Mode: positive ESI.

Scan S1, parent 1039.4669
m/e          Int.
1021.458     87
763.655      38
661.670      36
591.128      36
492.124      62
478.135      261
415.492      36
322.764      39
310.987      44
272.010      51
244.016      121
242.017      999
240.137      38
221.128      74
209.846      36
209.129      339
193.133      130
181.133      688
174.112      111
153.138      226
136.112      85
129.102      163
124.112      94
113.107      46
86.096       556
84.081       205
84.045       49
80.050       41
Small ions: 174.112 C8H16NO3+, 153.138 C9H17N2+, 136.112 C9H14N+, 129.102 C6H13N2O+, 124.112 C8H14N+, 86.096 C5H12N+, 84.081 C5H10N+. Elutes at 3.7 min.

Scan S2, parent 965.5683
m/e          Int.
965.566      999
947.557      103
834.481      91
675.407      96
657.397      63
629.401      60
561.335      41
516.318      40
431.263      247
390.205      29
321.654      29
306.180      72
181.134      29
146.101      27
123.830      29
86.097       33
Neutral losses: H2O to 947.557. Small ions: 86.097 C5H12N+. Elutes at 3.7 min.

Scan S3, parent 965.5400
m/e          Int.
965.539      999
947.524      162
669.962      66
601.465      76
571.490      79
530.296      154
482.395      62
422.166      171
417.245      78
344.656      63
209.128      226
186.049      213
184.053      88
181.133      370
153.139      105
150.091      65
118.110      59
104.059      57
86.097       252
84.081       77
Small ions: 153.139 C9H17N2+, 150.091 C9H12NO+, 86.097 C5H12N+, 84.081 C5H10N+. Elutes at 3.8 min.

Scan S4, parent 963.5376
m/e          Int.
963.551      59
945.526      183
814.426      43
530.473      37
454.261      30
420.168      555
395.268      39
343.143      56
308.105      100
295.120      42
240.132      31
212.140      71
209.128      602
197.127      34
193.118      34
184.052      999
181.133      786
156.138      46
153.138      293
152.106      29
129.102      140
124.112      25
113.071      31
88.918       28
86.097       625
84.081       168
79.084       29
Neutral losses: H2O to 945.526. Small ions: 153.138 C9H17N2+, 129.102 C6H13N2O+, 86.097 C5H12N+, 84.081 C5H10N+. Elutes at 3.8 min.

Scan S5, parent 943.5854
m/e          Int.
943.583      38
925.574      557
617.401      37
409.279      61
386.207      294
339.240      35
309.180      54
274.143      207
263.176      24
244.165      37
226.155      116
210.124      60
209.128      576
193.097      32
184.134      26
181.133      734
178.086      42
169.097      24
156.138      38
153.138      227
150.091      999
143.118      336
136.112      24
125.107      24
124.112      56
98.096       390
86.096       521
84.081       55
Neutral losses: H2O to 925.574. Small ions: 153.138 C9H17N2+, 150.091 C9H12NO+, 143.118 C7H15N2O+, 124.112 C8H14N+, 98.096 C6H12N+, 86.096 C5H12N+, 84.081 C5H10N+. Elutes at 3.7 min.

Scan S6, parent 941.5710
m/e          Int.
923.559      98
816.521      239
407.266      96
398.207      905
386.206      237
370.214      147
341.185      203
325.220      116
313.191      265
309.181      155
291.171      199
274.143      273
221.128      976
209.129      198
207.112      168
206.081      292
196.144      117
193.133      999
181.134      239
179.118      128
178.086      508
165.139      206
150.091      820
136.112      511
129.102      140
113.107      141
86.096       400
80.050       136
Tentative composition C48H77N8O11+. Confidence 0.56. Elutes at 3.8 min.
Fragment ions: 923.559 C48H75N8O10+ (loss of H2O); 816.521 C42H70N7O9+ (loss of C6H7NO2); 386.206 C21H28N3O4+; 341.185 C20H25N2O3+; 313.191 C19H25N2O2+; 291.171 C16H23N2O3+; 274.143 C16H20NO3+; 221.128 C12H17N2O2+; 209.129 C11H17N2O2+; 207.112 C11H15N2O2+; 206.081 C11H12NO3+; 196.144 C10H18N3O+; 193.133 C11H17N2O+; 181.134 C10H17N2O+; 179.118 C10H15N2O+; 178.086 C10H12NO2+; 165.139 C10H17N2+; 150.091 C9H12NO+; 136.112 C9H14N+; 129.102 C6H13N2O+; 113.107 C6H13N2+; 86.096 C5H12N+; 80.050 C5H6N+

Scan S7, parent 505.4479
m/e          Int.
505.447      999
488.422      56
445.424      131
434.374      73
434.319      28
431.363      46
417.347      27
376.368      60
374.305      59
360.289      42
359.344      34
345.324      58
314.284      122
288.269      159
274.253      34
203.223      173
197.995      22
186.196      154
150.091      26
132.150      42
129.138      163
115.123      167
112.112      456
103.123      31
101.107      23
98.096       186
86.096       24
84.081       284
C30H57N4O2+; most likely C30H56N4O2 as [M+H]+. No structure assigned. Confidence 0.76. Elutes at 3.9 min.
Fragment ions: 505.447 precursor; 488.422 C30H54N3O2+ (loss of NH3); 434.374 C26H48N3O2+ (loss of C4H9N); 431.363 C27H47N2O2+ (loss of C3H10N2); 417.347 C26H45N2O2+ (loss of C4H12N2); 376.368 C24H46N3+ (loss of C6H11NO2); 374.305 C24H40NO2+ (loss of C6H17N3); 360.289 C23H38NO2+ (loss of C7H19N3); 314.284 C22H36N+ (loss of C8H21N3O2); 288.269 C20H34N+; 274.253 C19H32N+; 203.223 C10H27N4+; 186.196 C10H24N3+; 150.091 C9H12NO+; 132.150 C6H18N3+; 129.138 C7H17N2+; 115.123 C6H15N2+; 112.112 C7H14N+; 103.123 C5H15N2+; 101.107 C5H13N2+; 98.096 C6H12N+; 86.096 C5H12N+; 84.081 C5H10N+

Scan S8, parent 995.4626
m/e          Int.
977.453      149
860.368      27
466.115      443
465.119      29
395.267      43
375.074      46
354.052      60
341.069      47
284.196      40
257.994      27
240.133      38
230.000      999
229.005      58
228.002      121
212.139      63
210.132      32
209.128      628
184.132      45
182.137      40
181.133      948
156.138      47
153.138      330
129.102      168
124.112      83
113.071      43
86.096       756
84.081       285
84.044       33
Neutral losses: H2O to 977.453. Small ions: 153.138 C9H17N2+, 129.102 C6H13N2O+, 124.112 C8H14N+, 86.096 C5H12N+, 84.081 C5H10N+. Elutes at 3.7 min.

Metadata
Species: Tunicata
Acquired on: Q Exactive
Preparation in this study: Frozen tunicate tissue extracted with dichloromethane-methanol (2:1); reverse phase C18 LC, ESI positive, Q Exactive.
Study design: Didemnid tunicates were collected around Algoa Bay, extracted for untargeted LC-MS/MS. The data were used for feature-based molecular networking and GNPS ion identity networking to explore natural products across tunicate species and sites.
Sample: strain: Didemnum sp - Orange; extract: dichloromethane-methanol (2:1); material: tunicate tissue; method: C18 reverse phase, ESI positive, Q Exactive
Study: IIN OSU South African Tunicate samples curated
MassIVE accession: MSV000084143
